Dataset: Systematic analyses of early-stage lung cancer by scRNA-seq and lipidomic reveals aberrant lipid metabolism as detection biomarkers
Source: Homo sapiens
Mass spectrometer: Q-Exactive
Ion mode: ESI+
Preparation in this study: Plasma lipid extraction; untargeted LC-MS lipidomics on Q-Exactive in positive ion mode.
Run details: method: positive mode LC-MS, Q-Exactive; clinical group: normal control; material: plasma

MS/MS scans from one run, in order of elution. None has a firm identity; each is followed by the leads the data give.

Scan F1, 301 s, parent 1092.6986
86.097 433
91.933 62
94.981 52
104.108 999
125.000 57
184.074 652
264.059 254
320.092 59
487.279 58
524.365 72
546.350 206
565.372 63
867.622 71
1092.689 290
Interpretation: Small ions: 104.108 C5H14NO+, 86.097 C5H12N+. Possible markers: 104.108 (choline). No formula scored well. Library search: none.

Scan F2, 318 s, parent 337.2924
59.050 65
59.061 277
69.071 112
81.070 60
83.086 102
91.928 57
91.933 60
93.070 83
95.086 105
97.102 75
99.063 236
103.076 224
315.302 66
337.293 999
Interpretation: Small ions: 97.102 C7H13+, 95.086 C7H11+, 93.070 C7H9+, 83.086 C6H11+, 81.070 C6H9+, 69.071 C5H9+, 59.061 C2H7N2+, 59.050 C3H7O+. No formula scored well. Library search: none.

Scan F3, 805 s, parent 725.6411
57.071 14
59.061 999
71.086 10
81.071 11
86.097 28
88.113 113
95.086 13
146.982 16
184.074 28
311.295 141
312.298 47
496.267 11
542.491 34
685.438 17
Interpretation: Small ions: 88.113 C5H14N+, 59.061 C2H7N2+. Formula candidates: C43H85N2O6+, score 0.19. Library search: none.

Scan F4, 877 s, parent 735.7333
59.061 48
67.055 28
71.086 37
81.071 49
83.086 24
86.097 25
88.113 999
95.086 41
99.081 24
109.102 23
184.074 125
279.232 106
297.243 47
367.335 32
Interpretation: Small ions: 88.113 C5H14N+. Formula candidates: C47H95N2O3+, score 0.13. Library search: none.

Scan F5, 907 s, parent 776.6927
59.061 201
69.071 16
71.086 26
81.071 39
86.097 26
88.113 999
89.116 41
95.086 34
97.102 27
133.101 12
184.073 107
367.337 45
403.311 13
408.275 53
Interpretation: Small ions: 88.113 C5H14N+, 59.061 C2H7N2+. No formula scored well. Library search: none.

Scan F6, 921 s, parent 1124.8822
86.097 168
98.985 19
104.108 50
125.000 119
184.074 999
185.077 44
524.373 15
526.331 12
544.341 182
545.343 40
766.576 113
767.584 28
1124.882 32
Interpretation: Small ions: 104.108 C5H14NO+, 86.097 C5H12N+. No formula scored well. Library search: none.
